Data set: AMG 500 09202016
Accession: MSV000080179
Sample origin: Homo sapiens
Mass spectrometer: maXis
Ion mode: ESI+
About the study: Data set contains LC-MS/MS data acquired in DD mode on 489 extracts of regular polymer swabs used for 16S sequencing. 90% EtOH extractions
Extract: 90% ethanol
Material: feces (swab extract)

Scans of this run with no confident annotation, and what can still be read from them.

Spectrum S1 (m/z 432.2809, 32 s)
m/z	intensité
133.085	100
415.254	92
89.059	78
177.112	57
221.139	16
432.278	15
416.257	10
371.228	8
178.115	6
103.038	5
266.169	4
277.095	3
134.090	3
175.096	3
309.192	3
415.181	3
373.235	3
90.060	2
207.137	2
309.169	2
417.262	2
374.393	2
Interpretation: [M+NH4]+ of C18H38O10, probably Nonaethylene glycol, OCCOCCOCCOCCOCCOCCOCCOCCOCCO. Likely class: Organooxygen compounds.
Structure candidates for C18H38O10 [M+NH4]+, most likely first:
  Nonaethylene glycol, OCCOCCOCCOCCOCCOCCOCCOCCOCCO (0.85)
  not listed (0.15)
Annotated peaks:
  89.059 = C4H9O2+
  103.038 = C4H7O3+
  133.085 = C6H13O3+
  177.112 = C8H17O4+
  221.139 = C10H21O5+
  371.228 = C16H35O9+ loss of C2H7NO
  415.254 = C18H39O10+ loss of NH3
  432.278 = C18H42NO10+ precursor

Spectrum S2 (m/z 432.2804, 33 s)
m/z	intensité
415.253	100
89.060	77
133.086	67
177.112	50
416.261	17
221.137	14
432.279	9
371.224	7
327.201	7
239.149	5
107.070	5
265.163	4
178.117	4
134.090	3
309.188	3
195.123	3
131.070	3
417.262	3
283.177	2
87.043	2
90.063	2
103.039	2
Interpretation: [M+NH4]+ of C18H38O10, probably Nonaethylene glycol, OCCOCCOCCOCCOCCOCCOCCOCCOCCO. Likely class: Organooxygen compounds.
Structure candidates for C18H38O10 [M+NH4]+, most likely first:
  Nonaethylene glycol, OCCOCCOCCOCCOCCOCCOCCOCCOCCO (0.86)
  not listed (0.14)
Annotated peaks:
  89.060 = C4H9O2+
  107.070 = C4H11O3+
  133.086 = C6H13O3+
  177.112 = C8H17O4+
  239.149 = C10H23O6+
  327.201 = C14H31O8+
  415.253 = C18H39O10+ loss of NH3
  432.279 = C18H42NO10+ precursor

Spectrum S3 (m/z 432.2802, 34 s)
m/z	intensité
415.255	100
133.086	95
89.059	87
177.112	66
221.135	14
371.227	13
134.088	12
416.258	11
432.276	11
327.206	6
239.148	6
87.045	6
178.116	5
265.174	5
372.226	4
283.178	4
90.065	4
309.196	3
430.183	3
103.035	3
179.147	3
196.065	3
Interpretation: [M+NH4]+ of C18H38O10, probably Nonaethylene glycol, OCCOCCOCCOCCOCCOCCOCCOCCOCCO. Likely class: Organooxygen compounds.
Structure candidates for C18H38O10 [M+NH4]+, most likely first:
  Nonaethylene glycol, OCCOCCOCCOCCOCCOCCOCCOCCOCCO (0.84)
  not listed (0.16)
Annotated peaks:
  89.059 = C4H9O2+
  133.086 = C6H13O3+
  177.112 = C8H17O4+
  239.148 = C10H23O6+
  371.227 = C16H35O9+ loss of C2H7NO
  415.255 = C18H39O10+ loss of NH3
  432.276 = C18H42NO10+ precursor

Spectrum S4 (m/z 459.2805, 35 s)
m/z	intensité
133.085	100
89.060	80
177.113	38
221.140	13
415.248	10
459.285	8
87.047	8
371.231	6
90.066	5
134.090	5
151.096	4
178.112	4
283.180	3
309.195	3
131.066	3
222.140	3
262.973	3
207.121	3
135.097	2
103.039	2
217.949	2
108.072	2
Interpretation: [M+H]+ of C20H42O11, probably decaethylene glycol, OCCOCCOCCOCCOCCOCCOCCOCCOCCOCCO. Likely class: Organooxygen compounds.
Structure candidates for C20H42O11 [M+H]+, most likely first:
  decaethylene glycol, OCCOCCOCCOCCOCCOCCOCCOCCOCCOCCO (0.87)
  not listed (0.13)
Annotated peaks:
  89.060 = C4H9O2+
  133.085 = C6H13O3+
  151.096 = C6H15O4+
  177.113 = C8H17O4+

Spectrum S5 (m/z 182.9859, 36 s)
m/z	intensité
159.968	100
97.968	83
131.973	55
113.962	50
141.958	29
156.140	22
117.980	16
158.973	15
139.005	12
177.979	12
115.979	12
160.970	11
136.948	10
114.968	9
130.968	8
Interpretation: Likely inorganic or metal-containing ion.

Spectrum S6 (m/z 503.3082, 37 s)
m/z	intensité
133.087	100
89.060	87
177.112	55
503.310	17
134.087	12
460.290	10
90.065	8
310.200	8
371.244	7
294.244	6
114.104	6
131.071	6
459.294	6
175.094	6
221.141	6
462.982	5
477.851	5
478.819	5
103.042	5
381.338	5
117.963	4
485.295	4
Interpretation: Ion formula probably C22H47O12+. This scan alone may not settle the call.
Annotated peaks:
  89.060 = C4H9O2+
  131.071 = C6H11O3+
  177.112 = C8H17O4+
  371.244 = C20H35O6+
  485.295 = C22H45O11+ loss of H2O
  503.310 = C22H47O12+ precursor

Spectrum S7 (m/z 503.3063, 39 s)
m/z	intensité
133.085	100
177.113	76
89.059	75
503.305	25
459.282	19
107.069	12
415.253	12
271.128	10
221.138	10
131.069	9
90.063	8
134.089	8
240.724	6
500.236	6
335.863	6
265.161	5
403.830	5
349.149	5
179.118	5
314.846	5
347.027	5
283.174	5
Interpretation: [M+H]+ of C22H46O12, probably undecaethylene glycol, OCCOCCOCCOCCOCCOCCOCCOCCOCCOCCOCCO. Likely class: Organooxygen compounds. This scan alone may not settle the call.
Structure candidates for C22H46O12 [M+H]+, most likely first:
  undecaethylene glycol, OCCOCCOCCOCCOCCOCCOCCOCCOCCOCCOCCO (0.77)
  not listed (0.23)
Annotated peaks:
  89.059 = C4H9O2+
  133.085 = C6H13O3+
  221.138 = C10H21O5+
  283.174 = C12H27O7+
  415.253 = C18H39O10+ loss of C4H8O2
  459.282 = C20H43O11+ loss of C2H4O
  503.305 = C22H47O12+ precursor

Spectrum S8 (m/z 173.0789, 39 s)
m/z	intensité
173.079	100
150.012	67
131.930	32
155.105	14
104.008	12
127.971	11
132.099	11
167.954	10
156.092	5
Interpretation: Ion formula probably C6H14NaO4+. This ion alone may not settle the call. Much of the strong signal is not assigned to this ion.

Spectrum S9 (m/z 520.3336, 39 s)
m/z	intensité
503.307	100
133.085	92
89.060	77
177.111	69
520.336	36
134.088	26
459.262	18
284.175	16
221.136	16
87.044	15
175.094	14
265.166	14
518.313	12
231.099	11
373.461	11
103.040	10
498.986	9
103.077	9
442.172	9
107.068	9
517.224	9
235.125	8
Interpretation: [M+NH4]+ of C22H46O12, probably undecaethylene glycol, OCCOCCOCCOCCOCCOCCOCCOCCOCCOCCOCCO. This scan alone may not settle the call.
Structure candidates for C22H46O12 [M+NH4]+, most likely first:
  undecaethylene glycol, OCCOCCOCCOCCOCCOCCOCCOCCOCCOCCOCCO (0.76)
  not listed (0.24)
Annotated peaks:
  87.044 = C4H7O2+
  89.060 = C4H9O2+
  103.040 = C4H7O3+
  133.085 = C6H13O3+
  177.111 = C8H17O4+
  265.166 = C15H23NO3+•
  503.307 = C22H47O12+ loss of NH3
  520.336 = C22H50NO12+ precursor

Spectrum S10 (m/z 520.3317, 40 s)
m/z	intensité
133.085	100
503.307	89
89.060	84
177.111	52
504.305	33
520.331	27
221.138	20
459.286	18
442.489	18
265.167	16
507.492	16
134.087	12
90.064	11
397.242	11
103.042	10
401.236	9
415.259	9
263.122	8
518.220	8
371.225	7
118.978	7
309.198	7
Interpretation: [M+NH4]+ of C22H46O12, probably undecaethylene glycol, OCCOCCOCCOCCOCCOCCOCCOCCOCCOCCOCCO. Likely class: Organooxygen compounds.
Structure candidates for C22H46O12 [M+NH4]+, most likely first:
  undecaethylene glycol, OCCOCCOCCOCCOCCOCCOCCOCCOCCOCCOCCO (0.87)
  not listed (0.13)
Annotated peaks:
  89.060 = C4H9O2+
  133.085 = C6H13O3+
  177.111 = C8H17O4+
  221.138 = C10H21O5+
  265.167 = C15H23NO3+•
  401.236 = C17H37O10+
  503.307 = C22H47O12+ loss of NH3
  520.331 = C22H50NO12+ precursor

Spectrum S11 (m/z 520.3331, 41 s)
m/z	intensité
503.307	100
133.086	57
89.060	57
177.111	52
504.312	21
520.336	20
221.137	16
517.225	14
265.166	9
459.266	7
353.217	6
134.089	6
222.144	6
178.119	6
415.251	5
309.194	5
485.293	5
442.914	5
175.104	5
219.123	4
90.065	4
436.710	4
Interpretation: [M+NH4]+ of C22H46O12, probably undecaethylene glycol, OCCOCCOCCOCCOCCOCCOCCOCCOCCOCCOCCO. Likely class: Organooxygen compounds.
Structure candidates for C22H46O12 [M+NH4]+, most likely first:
  undecaethylene glycol, OCCOCCOCCOCCOCCOCCOCCOCCOCCOCCOCCO (0.82)
  not listed (0.18)
Annotated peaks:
  89.060 = C4H9O2+
  133.086 = C6H13O3+
  177.111 = C8H17O4+
  219.123 = C10H19O5+
  221.137 = C10H21O5+
  265.166 = C12H25O6+
  415.251 = C18H39O10+
  485.293 = C22H45O11+ loss of H2O + NH3
  503.307 = C22H47O12+ loss of NH3
  520.336 = C22H50NO12+ precursor

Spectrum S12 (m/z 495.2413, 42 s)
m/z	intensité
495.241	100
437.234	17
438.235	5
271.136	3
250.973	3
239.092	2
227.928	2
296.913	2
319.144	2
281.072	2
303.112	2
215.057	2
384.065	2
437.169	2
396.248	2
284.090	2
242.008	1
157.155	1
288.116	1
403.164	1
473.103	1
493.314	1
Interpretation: Ion formula probably C20H40NaO12+. This scan alone may not settle the call.

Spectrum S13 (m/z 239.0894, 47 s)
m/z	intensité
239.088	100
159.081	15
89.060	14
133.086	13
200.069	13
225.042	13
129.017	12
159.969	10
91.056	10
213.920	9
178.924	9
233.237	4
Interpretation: Ion formula probably C10H16NaO5+. The call may need more than this one scan.

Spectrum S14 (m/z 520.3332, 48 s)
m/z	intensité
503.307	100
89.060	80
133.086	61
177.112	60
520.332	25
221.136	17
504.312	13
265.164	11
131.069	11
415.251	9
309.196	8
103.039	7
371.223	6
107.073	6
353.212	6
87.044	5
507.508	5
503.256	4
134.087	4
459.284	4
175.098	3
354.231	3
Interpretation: [M+NH4]+ of C22H46O12, probably undecaethylene glycol, OCCOCCOCCOCCOCCOCCOCCOCCOCCOCCOCCO. Likely class: Organooxygen compounds.
Structure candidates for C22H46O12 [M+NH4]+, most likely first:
  undecaethylene glycol, OCCOCCOCCOCCOCCOCCOCCOCCOCCOCCOCCO (0.84)
  not listed (0.16)
Annotated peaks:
  87.044 = C4H7O2+
  89.060 = C4H9O2+
  103.039 = C4H7O3+
  133.086 = C6H13O3+
  177.112 = C8H17O4+
  265.164 = C12H25O6+
  415.251 = C18H39O10+
  503.307 = C22H47O12+ loss of NH3
  520.332 = C22H50NO12+ precursor

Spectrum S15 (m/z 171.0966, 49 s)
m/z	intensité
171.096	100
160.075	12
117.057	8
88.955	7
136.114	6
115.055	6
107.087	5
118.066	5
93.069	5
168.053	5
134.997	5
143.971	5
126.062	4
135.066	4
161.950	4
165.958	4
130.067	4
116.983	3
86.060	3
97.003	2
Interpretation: No formula scored well. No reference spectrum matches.

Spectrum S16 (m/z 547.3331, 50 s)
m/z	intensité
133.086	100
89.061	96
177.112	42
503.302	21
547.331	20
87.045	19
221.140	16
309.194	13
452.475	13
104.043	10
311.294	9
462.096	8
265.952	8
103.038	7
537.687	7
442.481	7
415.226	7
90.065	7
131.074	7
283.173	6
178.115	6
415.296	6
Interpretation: Ion formula probably C24H51O13+. This scan alone may not settle the call.

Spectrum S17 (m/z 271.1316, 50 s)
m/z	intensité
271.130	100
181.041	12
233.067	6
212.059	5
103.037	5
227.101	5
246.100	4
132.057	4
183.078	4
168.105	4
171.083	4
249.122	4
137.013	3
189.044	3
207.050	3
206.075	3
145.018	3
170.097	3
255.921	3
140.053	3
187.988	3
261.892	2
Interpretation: Losses from the precursor: C3H9N to 212.059. No formula scored well. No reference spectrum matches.

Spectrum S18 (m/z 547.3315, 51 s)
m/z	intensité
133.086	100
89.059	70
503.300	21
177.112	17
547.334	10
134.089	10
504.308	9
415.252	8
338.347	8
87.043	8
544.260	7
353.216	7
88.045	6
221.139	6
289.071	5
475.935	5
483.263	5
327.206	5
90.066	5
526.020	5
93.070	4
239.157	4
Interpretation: [M+H]+ of C24H50O13, probably dodecaethylene glycol, OCCOCCOCCOCCOCCOCCOCCOCCOCCOCCOCCOCCO. Likely class: Organooxygen compounds.
Structure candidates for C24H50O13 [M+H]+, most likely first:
  dodecaethylene glycol, OCCOCCOCCOCCOCCOCCOCCOCCOCCOCCOCCOCCO (0.84)
  not listed (0.16)
Annotated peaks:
  87.043 = C4H7O2+
  89.059 = C4H9O2+
  93.070 = C7H9+
  133.086 = C6H13O3+
  177.112 = C8H17O4+
  221.139 = C10H21O5+
  353.216 = C16H33O8+
  415.252 = C18H39O10+
  547.334 = C24H51O13+ precursor

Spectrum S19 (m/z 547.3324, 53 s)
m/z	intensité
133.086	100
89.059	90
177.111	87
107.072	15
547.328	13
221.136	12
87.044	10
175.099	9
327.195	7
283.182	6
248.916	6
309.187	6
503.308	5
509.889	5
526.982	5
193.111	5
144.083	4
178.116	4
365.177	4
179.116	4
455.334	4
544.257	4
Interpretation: [M+H]+ of C24H50O13, probably dodecaethylene glycol, OCCOCCOCCOCCOCCOCCOCCOCCOCCOCCOCCOCCO. Likely class: Organooxygen compounds. This scan alone may not settle the call.
Structure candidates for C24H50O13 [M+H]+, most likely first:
  dodecaethylene glycol, OCCOCCOCCOCCOCCOCCOCCOCCOCCOCCOCCOCCO (0.77)
  OCCOCCOCCOCCOCCOCCCCOCCOCCOCCOCCOCCOO (0.03)
  not listed (0.20)
Annotated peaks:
  87.044 = C4H7O2+
  89.059 = C4H9O2+
  133.086 = C6H13O3+
  177.111 = C8H17O4+
  503.308 = C22H47O12+ loss of C2H4O
  547.328 = C24H51O13+ precursor

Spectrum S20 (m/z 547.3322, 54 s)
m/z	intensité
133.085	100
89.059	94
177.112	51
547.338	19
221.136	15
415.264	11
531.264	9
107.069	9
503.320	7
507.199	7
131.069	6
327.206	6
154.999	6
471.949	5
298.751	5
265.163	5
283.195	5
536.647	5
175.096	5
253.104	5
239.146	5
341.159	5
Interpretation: [M+H]+ of C24H50O13, probably dodecaethylene glycol, OCCOCCOCCOCCOCCOCCOCCOCCOCCOCCOCCOCCO. This scan alone may not settle the call.
Structure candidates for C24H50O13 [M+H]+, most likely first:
  dodecaethylene glycol, OCCOCCOCCOCCOCCOCCOCCOCCOCCOCCOCCOCCO (0.77)
  OCCOCCOCCOCCOCCOCCCCOCCOCCOCCOCCOCCOO (0.06)
  not listed (0.17)
Annotated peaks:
  89.059 = C4H9O2+
  131.069 = C6H11O3+
  133.085 = C6H13O3+
  175.096 = C8H15O4+
  177.112 = C8H17O4+
  265.163 = C12H25O6+
  547.338 = C24H51O13+ precursor

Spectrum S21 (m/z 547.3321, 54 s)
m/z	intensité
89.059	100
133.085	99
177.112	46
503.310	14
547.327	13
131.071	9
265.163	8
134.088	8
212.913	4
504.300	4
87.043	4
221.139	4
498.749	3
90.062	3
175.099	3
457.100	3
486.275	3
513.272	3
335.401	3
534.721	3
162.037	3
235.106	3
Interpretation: [M+H]+ of C24H50O13; best candidate, uncertain: dodecaethylene glycol, OCCOCCOCCOCCOCCOCCOCCOCCOCCOCCOCCOCCO. Likely class: Organooxygen compounds.
Structure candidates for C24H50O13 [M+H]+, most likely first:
  dodecaethylene glycol, OCCOCCOCCOCCOCCOCCOCCOCCOCCOCCOCCOCCO (0.68)
  not listed (0.32)
Annotated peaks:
  89.059 = C4H9O2+
  133.085 = C6H13O3+
  177.112 = C8H17O4+
  221.139 = C10H21O5+
  265.163 = C12H25O6+
  547.327 = C24H51O13+ precursor

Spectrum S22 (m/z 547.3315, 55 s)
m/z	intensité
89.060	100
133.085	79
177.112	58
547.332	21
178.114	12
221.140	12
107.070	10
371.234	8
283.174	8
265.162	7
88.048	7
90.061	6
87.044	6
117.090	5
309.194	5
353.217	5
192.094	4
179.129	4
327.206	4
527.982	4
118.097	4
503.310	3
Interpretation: [M+H]+ of C24H50O13; best candidate, uncertain: dodecaethylene glycol, OCCOCCOCCOCCOCCOCCOCCOCCOCCOCCOCCOCCO. Likely class: Organooxygen compounds.
Structure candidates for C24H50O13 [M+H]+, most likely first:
  dodecaethylene glycol, OCCOCCOCCOCCOCCOCCOCCOCCOCCOCCOCCOCCO (0.68)
  not listed (0.32)
Annotated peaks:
  87.044 = C4H7O2+
  89.060 = C4H9O2+
  107.070 = C4H11O3+
  117.090 = C6H13O2+
  133.085 = C6H13O3+
  177.112 = C8H17O4+
  283.174 = C12H27O7+
  353.217 = C16H33O8+
  547.332 = C24H51O13+ precursor
